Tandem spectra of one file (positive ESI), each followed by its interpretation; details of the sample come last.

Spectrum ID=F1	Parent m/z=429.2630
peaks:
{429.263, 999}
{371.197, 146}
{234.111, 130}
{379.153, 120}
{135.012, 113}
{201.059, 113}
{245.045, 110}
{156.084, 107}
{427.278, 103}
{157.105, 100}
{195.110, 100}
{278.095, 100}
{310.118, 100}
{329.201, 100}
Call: Composition C24H38NaO5+; not identified further. This ion alone may not settle the call. RT 219 s.

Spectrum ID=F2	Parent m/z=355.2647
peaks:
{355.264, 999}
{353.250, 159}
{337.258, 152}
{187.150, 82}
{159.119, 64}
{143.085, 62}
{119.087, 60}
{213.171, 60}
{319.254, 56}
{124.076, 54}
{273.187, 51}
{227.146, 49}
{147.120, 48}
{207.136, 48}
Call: Best ion formula, uncertain: C24H35O2+. May be an in-source fragment. RT 221 s.

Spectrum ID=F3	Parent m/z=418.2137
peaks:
{294.138, 999}
{418.212, 901} (C25H28N3O3+ precursor)
{295.144, 263}
{235.125, 121} (C16H15N2+ (C9H13NO3 lost))
{249.142, 118} (C17H17N2+ (C8H11NO3 lost))
{380.038, 72}
{91.915, 71}
{386.910, 71}
{367.129, 65}
{233.108, 64} (C16H13N2+ (C9H15NO3 lost))
{251.149, 62}
{303.038, 59}
{416.321, 59}
{247.122, 56}
Call: Best ion formula, uncertain: C25H28N3O3+. Estimated probability 0.66. RT 203 s.

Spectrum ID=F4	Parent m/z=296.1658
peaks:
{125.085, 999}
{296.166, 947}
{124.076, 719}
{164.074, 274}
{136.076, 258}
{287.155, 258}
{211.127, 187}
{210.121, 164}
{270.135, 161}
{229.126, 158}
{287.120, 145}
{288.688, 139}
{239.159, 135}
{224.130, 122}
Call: Best ion formula, uncertain: C19H22NO2+. RT 214 s.

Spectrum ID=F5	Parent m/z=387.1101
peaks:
{193.052, 999} (C10H9O4+ (C10H10O4 lost))
{351.086, 982} (C20H15O6+ (2 H2O lost))
{326.082, 802}
{385.176, 734}
{325.109, 534} (C19H17O5+ (CH2O3 lost))
{137.060, 330} (C8H9O2+)
{283.064, 330} (C16H11O5+ (C4H8O3 lost))
{352.099, 279}
{201.055, 255} (C12H9O3+ (C8H10O5 lost))
{341.102, 255} (C19H17O6+ (CH2O2 lost))
{219.067, 245} (C12H11O4+ (C8H8O4 lost))
{205.065, 231} (C15H9O+ (C5H10O7 lost))
{150.067, 224}
{369.100, 217} (C20H17O7+ (H2O lost))
Call: Best ion formula, uncertain: C20H19O8+. Estimated probability 0.80. RT 211 s.
Chance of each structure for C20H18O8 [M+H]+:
  20% DCA-CC, COc1cc(C2Oc3c(OC)cc(C=CC(=O)O)cc3C2C(=O)O)ccc1O
  11% 8,5'-Diferulic acid, COc1cc(C=C(C(=O)O)c2cc(C=CC(=O)O)cc(OC)c2O)ccc1O
  4% COc1cc(C=CC(=O)O)ccc1Oc1cc(C=CC(=O)O)cc(OC)c1O
  65% not listed

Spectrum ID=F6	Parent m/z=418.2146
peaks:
{294.137, 999}
{418.215, 795} (C25H28N3O3+ precursor)
{295.143, 314} (C18H19N2O2+ (C7H9NO lost))
{249.138, 243} (C17H17N2+ (C8H11NO3 lost))
{219.094, 124} (C15H11N2+ (C10H17NO3 lost))
{220.098, 84} (C12H14NO3+ (C13H14N2 lost))
{235.130, 84}
{416.218, 74}
{293.149, 71}
{234.118, 58}
{293.122, 56}
{385.148, 56}
{120.082, 54} (C8H10N+)
{121.089, 53}
Call: Best ion formula, uncertain: C25H28N3O3+. This scan alone may not settle the call. Estimated probability 0.81. RT 205 s.

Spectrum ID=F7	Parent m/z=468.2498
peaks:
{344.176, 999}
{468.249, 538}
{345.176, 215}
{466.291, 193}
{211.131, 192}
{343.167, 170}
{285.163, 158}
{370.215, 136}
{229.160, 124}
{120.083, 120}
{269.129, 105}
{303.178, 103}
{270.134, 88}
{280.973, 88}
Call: Tentative formulas, best first: C26H34N3O5+, score 0.15. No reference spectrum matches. RT 204 s.

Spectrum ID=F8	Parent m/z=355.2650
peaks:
{355.264, 999} (C24H35O2+ precursor)
{337.252, 140} (C24H33O+ (H2O lost))
{199.149, 83} (C15H19+ (C9H16O2 lost))
{353.257, 68}
{338.261, 62}
{259.166, 56}
{157.104, 55} (C12H13+ (C12H22O2 lost))
{319.245, 51} (C24H31+ (2 H2O lost))
{109.106, 50}
{159.117, 47} (C12H15+ (C12H20O2 lost))
{213.167, 46} (C16H21+ (C8H14O2 lost))
{185.136, 44} (C14H17+ (C10H18O2 lost))
{119.085, 40} (C9H11+)
{131.088, 40} (C10H11+)
Call: Best ion formula, uncertain: C24H35O2+. May be an in-source fragment. Estimated probability 0.85. RT 220 s.

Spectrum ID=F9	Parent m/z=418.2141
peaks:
{294.139, 999}
{418.213, 988} (C25H28N3O3+ precursor)
{295.144, 255}
{249.143, 144}
{233.108, 118} (C16H13N2+ (C9H15NO3 lost))
{293.138, 109}
{235.125, 93} (C16H15N2+ (C9H13NO3 lost))
{341.075, 75}
{174.062, 62}
{279.114, 58} (C17H15N2O2+ (C8H13NO lost))
{353.072, 54}
{398.214, 54}
{189.135, 52}
{289.121, 52} (C20H17O2+ (C5H11N3O lost))
Call: Ion C25H28N3O3+, likely [M+H]+ of C25H27N3O3; structure open. This scan alone may not settle the call. Estimated probability 0.70. RT 204 s.

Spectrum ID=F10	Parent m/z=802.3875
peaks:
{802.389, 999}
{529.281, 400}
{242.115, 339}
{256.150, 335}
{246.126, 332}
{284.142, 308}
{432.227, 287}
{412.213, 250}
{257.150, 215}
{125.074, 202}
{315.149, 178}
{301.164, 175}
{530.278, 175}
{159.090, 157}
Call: Ion C40H52N9O9+, likely [M+H]+ of C40H51N9O9; structure open. Likely class: Carboxylic acids and derivatives. This scan alone may not settle the call. Estimated probability 0.85. RT 210 s.
Chance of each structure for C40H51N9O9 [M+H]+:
  14% CC(C)C(NC(=O)C(CCC(N)=O)NC(=O)C(Cc1c[nH]c2ccccc12)NC(=O)C1CCCN1C(=O)C(Cc1c[nH]c2ccccc12)NC(=O)C(N)CO)C(=O)O (in silico)
  86% not listed

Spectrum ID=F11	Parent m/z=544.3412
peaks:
{544.339, 999} (C30H46N3O6+ precursor)
{156.077, 231} (C6H10N3O2+)
{526.326, 195} (C30H44N3O5+ (H2O lost))
{353.251, 144} (C24H33O2+ (C6H13N3O4 lost))
{110.073, 121} (C5H8N3+)
{159.104, 108} (C8H15O3+)
{86.097, 91} (C5H12N+)
{527.314, 91} (C30H43N2O6+ (NH3 lost))
{339.224, 87}
{427.289, 87} (C27H39O4+ (C3H7N3O2 lost))
{529.214, 87}
{438.240, 83}
{217.124, 80} (C14H17O2+)
{251.161, 80} (C10H23N2O5+)
Call: Best ion formula, uncertain: C30H46N3O6+. Likely class: Steroids and steroid derivatives. This scan alone may not settle the call. Estimated probability 0.71. RT 208 s.

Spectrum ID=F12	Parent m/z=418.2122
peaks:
{294.136, 999}
{418.214, 855} (C25H28N3O3+ precursor)
{295.137, 403}
{249.142, 192} (C17H17N2+ (C8H11NO3 lost))
{416.219, 146}
{221.117, 126}
{220.097, 85} (C12H14NO3+ (C13H14N2 lost))
{354.050, 83}
{76.033, 81}
{166.071, 79}
{208.110, 79} (C10H14N3O2+)
{144.078, 76} (C5H10N3O2+)
{284.040, 76}
{154.999, 74}
Call: Best ion formula, uncertain: C25H28N3O3+. This scan alone may not settle the call. Estimated probability 0.80. RT 203 s.
Chance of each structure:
  9% Milveterol, O=CNc1cc(C(O)CNCCc2ccc(NCC(O)c3ccccc3)cc2)ccc1O as [M+H-H2O]+
  3% CCc1cc(C(=O)OOCc2ccccc2)c(C)nc1-c1ccc2c(ccn2C)c1 as [M+NH4]+
  88% not listed

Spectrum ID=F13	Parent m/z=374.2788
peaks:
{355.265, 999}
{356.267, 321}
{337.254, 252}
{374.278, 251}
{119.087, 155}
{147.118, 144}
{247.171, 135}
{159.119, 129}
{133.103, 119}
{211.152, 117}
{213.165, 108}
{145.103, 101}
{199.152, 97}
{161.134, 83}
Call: Tentative formulas, best first: C20H37N3NaO2+, score 0.10. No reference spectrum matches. RT 220 s.

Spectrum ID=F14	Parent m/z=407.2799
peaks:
{353.250, 999} (C24H33O2+ (3 H2O lost))
{371.259, 803} (C24H35O3+ (2 H2O lost))
{389.267, 683} (C24H37O4+ (H2O lost))
{343.267, 271} (C23H35O2+ (CH2O2 + H2O lost))
{407.286, 269} (C24H39O5+ precursor)
{325.258, 264} (C23H33O+ (CH6O4 lost))
{307.241, 222} (C23H31+ (CH8O5 lost))
{354.242, 180}
{199.149, 169} (C15H19+)
{390.278, 165}
{213.160, 145}
{372.263, 135}
{145.106, 134}
{243.139, 127}
Call: [M+H]+ of C24H38O5; probably 3-alpha-7-beta-12-keto, CC(CCC(=O)O)C1CCC2C3C(O)CC4CC(O)CCC4(C)C3CC(=O)C12C or a near isomer. Likely class: Steroids and steroid derivatives. Estimated probability 0.75. RT 219 s.
Chance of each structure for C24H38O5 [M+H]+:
  24% 3-alpha-7-beta-12-keto, CC(CCC(=O)O)C1CCC2C3C(O)CC4CC(O)CCC4(C)C3CC(=O)C12C
  9% CC(CCC(=O)O)C1CCC2C3C(=O)CC4CC(O)CCC4(C)C3C(O)CC12C
  8% 3alpha,12beta-Dihydroxy-11-oxo-5beta-cholan-24-oic Acid, CC(CCC(=O)O)C1CCC2C3CCC4CC(O)CCC4(C)C3C(=O)C(O)C12C
  3% CC(CCC(=O)O)C1CC(=O)C2C3CCC4CC(O)CCC4(C)C3CC(O)C12C
  56% not listed

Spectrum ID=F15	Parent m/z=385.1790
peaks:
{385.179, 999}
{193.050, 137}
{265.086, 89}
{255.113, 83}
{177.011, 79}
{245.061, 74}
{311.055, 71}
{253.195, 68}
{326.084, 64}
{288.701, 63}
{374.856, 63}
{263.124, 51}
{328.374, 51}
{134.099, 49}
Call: Best ion formula, uncertain: C21H25N2O5+. This scan alone may not settle the call. RT 210 s.

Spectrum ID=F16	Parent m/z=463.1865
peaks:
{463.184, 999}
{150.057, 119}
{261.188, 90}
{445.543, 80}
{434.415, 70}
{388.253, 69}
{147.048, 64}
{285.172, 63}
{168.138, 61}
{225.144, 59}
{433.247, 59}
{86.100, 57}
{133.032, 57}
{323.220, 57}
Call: Best ion formula, uncertain: C24H28N2NaO6+. This scan alone may not settle the call. RT 203 s.

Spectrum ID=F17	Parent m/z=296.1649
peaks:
{124.077, 999} (C7H10NO+ (C12H12O lost))
{296.164, 771} (C19H22NO2+ precursor)
{125.085, 630}
{285.162, 269}
{126.090, 205}
{211.125, 182}
{224.135, 129}
{225.144, 129}
{110.062, 115} (C6H8NO+ (C13H14O lost))
{136.080, 97}
{212.128, 95}
{269.137, 92}
{287.162, 75}
{286.159, 71}
Call: Ion C19H22NO2+, likely [M+H]+ of C19H21NO2; structure open. This scan alone may not settle the call. Estimated probability 0.70. RT 216 s.

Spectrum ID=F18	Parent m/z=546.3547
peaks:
{546.354, 999}
{156.078, 330} (C6H10N3O2+)
{510.335, 191} (C30H44N3O4+ (2 H2O lost))
{492.319, 94}
{493.325, 64} (C27H45N2O6+ (C3H3N lost))
{511.338, 48}
{86.097, 47} (C5H12N+)
{149.063, 47}
{338.262, 46} (C22H32N3+)
{110.068, 45}
{205.092, 43}
{157.088, 40} (C8H13O3+)
{337.262, 40}
{475.200, 39}
Call: [M+H]+ of C30H47N3O6; a weak lead is His-CA, CC(CCC(=O)NC(Cc1cnc[nH]1)C(=O)O)C1CCC2C3C(O)CC4CC(O)CCC4(C)C3CC(O)C12C or something close to it. Likely class: Steroids and steroid derivatives. Estimated probability 0.58. RT 193 s.
Chance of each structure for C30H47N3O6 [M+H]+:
  14% CC(CCC(=O)c1ncc(CC(N)C(=O)O)[nH]1)C1CCC2C3C(O)CC4CC(O)CCC4(C)C3CC(O)C12C
  10% His-CA, CC(CCC(=O)NC(Cc1cnc[nH]1)C(=O)O)C1CCC2C3C(O)CC4CC(O)CCC4(C)C3CC(O)C12C
  76% not listed

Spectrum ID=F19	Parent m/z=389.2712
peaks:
{353.248, 999} (C24H33O2+ (2 H2O lost))
{371.262, 947} (C24H35O3+ (H2O lost))
{372.263, 372}
{387.240, 206}
{229.161, 144} (C16H21O+ (C8H16O3 lost))
{354.250, 135}
{211.150, 119} (C16H19+ (C8H18O4 lost))
{199.147, 117} (C15H19+ (C9H18O4 lost))
{239.183, 106} (C18H23+ (C6H14O4 lost))
{159.117, 103} (C12H15+)
{317.228, 100} (C24H29+ (H8O4 lost))
{145.103, 92} (C11H13+)
{167.113, 86}
{335.246, 80}
Call: Best ion formula, uncertain: C24H37O4+. Likely class: Steroids and steroid derivatives. Estimated probability 0.84. RT 218 s.
Chance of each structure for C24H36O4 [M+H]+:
  22% 3,12-Diketocholanic acid, CC(CCC(=O)O)C1CCC2C3CCC4CC(=O)CCC4(C)C3CC(=O)C12C
  3% 3beta-Hydroxy-11-oxo-5beta-chol-8-en-24-oic Acid, CC(CCC(=O)O)C1CCC2C3=C(C(=O)CC21C)C1(C)CCC(O)CC1CC3
  75% not listed

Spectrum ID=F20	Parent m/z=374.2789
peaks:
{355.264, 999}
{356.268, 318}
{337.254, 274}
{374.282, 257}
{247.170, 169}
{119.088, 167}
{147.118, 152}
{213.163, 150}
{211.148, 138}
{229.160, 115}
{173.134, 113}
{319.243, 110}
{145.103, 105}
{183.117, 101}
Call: Tentative formulas, best first: C22H36N3O2+, score 0.76; C20H37N3NaO2+, score 0.09. If right, neutral C22H35N3O2, [M+H]+. Assuming C22H36N3O2+: assigned ions: 319.243 C19H31N2O2+, 247.170 C16H23O2+, 229.160 C16H21O+, 211.148 C16H19+, 183.117 C14H15+, 173.134 C13H17+, 147.118 C11H15+, 145.103 C11H13+, 119.088 C9H11+. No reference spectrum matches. RT 221 s.

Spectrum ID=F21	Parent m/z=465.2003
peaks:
{465.202, 999} (C24H30N2NaO6+ precursor)
{344.173, 508}
{285.160, 284}
{343.169, 163}
{402.105, 139}
{270.138, 134}
{406.124, 119} (C21H21NNaO6+ (C3H9N lost))
{271.152, 107}
{211.128, 100} (C7H19N2O5+)
{384.141, 97} (C19H23NNaO6+ (C5H7N lost))
{388.113, 97}
{463.202, 95}
{463.299, 95}
{263.124, 92}
Call: Best ion formula, uncertain: C24H30N2NaO6+. This ion alone may not settle the call. Estimated probability 0.74. RT 200 s.

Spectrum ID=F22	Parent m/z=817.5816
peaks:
{373.276, 999} (C24H37O3+)
{355.264, 551} (C24H35O2+)
{374.276, 216}
{391.285, 167} (C24H39O4+)
{337.256, 99}
{392.289, 92}
{356.277, 89}
{487.248, 67}
{129.109, 62}
{674.329, 60}
{247.168, 58}
{583.265, 58}
{199.124, 57}
{412.188, 57}
Call: Best ion formula, uncertain: C48H81O10+. Estimated probability 0.84. RT 221 s.

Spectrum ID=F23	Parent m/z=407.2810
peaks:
{353.250, 999} (C24H33O2+ (3 H2O lost))
{389.272, 890} (C24H37O4+ (H2O lost))
{371.258, 847} (C24H35O3+ (2 H2O lost))
{407.281, 434} (C24H39O5+ precursor)
{325.255, 319} (C23H33O+ (CH6O4 lost))
{343.262, 312} (C23H35O2+ (CH2O2 + H2O lost))
{372.268, 282}
{390.271, 250}
{354.256, 232}
{145.103, 203} (C11H13+)
{213.165, 176} (C16H21+ (C8H18O5 lost))
{157.103, 152} (C12H13+)
{161.137, 131}
{324.144, 127}
Call: [M+H]+ of C24H38O5; probably 3-alpha-7-beta-12-keto, CC(CCC(=O)O)C1CCC2C3C(O)CC4CC(O)CCC4(C)C3CC(=O)C12C or a near isomer. Likely class: Steroids and steroid derivatives. Estimated probability 0.76. RT 218 s.
Chance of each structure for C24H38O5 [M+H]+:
  24% 3-alpha-7-beta-12-keto, CC(CCC(=O)O)C1CCC2C3C(O)CC4CC(O)CCC4(C)C3CC(=O)C12C
  9% CC(CCC(=O)O)C1CCC2C3C(=O)CC4CC(O)CCC4(C)C3C(O)CC12C
  8% 3alpha,12beta-Dihydroxy-11-oxo-5beta-cholan-24-oic Acid, CC(CCC(=O)O)C1CCC2C3CCC4CC(O)CCC4(C)C3C(=O)C(O)C12C
  3% CC(CCC(=O)O)C1CC(=O)C2C3CCC4CC(O)CCC4(C)C3CC(O)C12C
  56% not listed

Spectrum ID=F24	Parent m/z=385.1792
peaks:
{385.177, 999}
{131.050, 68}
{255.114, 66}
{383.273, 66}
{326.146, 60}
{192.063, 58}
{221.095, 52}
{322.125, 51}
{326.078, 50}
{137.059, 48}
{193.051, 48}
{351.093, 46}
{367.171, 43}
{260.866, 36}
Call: Best ion formula, uncertain: C21H25N2O5+. This scan alone may not settle the call. RT 213 s.

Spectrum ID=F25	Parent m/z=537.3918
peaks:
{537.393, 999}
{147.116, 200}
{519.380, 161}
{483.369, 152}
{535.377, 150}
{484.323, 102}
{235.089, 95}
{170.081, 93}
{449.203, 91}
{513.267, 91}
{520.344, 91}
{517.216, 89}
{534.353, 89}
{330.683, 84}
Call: Composition C30H53N2O6+; not identified further. This scan alone may not settle the call. RT 225 s.

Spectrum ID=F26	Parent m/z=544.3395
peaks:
{544.342, 999} (C30H46N3O6+ precursor)
{156.078, 245} (C6H10N3O2+)
{526.327, 130} (C30H44N3O5+ (H2O lost))
{187.112, 42} (C13H15O+)
{110.075, 39}
{243.176, 35} (C17H23O+)
{508.302, 35}
{530.269, 32}
{527.331, 32}
{485.103, 31}
{368.137, 30}
{503.126, 30}
{377.940, 29}
{173.134, 28} (C13H17+)
Call: Best ion formula, uncertain: C30H46N3O6+. Likely class: Steroids and steroid derivatives. This scan alone may not settle the call. Estimated probability 0.71. RT 207 s.

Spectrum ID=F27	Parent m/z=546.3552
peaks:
{546.362, 999} (C30H48N3O6+ precursor)
{156.078, 409} (C6H10N3O2+)
{510.341, 215} (C30H44N3O4+ (2 H2O lost))
{147.041, 120} (C4H7N2O4+)
{273.117, 117}
{337.247, 117}
{528.348, 110} (C30H46N3O5+ (H2O lost))
{360.160, 103} (C18H22N3O5+ (C12H26O lost))
{360.087, 100}
{110.075, 98}
{332.023, 96}
{180.098, 93} (C5H14N3O4+)
{328.794, 93}
{294.098, 91} (C14H16NO6+)
Call: Best ion formula, uncertain: C30H48N3O6+. This scan alone may not settle the call. Estimated probability 0.79. RT 195 s.

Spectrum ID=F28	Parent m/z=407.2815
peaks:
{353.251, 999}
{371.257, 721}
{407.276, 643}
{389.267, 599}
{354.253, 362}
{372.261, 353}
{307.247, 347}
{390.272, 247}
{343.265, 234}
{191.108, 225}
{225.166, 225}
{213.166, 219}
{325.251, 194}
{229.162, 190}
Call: Neutral losses: 3 H2O to 353.251, CH2O2 + H2O to 343.265. Formula: undetermined. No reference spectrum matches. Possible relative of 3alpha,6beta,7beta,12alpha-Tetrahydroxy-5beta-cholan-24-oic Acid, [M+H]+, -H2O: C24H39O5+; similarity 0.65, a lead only. RT 218 s.

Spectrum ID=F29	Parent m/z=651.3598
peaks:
{651.361, 999} (C32H51N4O10+ precursor)
{633.351, 436} (C32H49N4O9+ (H2O lost))
{359.200, 405} (C20H27N2O4+)
{212.129, 398} (C11H18NO3+)
{597.323, 395} (C28H45N4O10+ (C4H6 lost))
{405.200, 306}
{337.105, 285}
{264.126, 271} (C14H18NO4+)
{311.173, 254}
{375.126, 230}
{387.187, 227}
{230.140, 220} (C11H20NO4+)
{148.074, 199}
{268.713, 175}
Call: Ion C32H51N4O10+, likely [M+H]+ of C32H50N4O10; structure open. This scan alone may not settle the call. Estimated probability 0.76. RT 194 s.
Chance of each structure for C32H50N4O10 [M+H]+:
  13% CC(C)CC(NC(=O)C(Cc1ccccc1)NCC(=O)C(O)C(O)C(O)CO)C(=O)NC(CC(C)C)C(=O)N1CCCC1C(=O)O (in silico)
  87% not listed

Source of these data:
Species: Homo sapiens
MS platform: impact
Clinical group: healthy
Time: day 24
Extract: ethanol-water (9:1)
Material: feces
Method: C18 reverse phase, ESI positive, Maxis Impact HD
Data set: Malawi Legume Study
Accession: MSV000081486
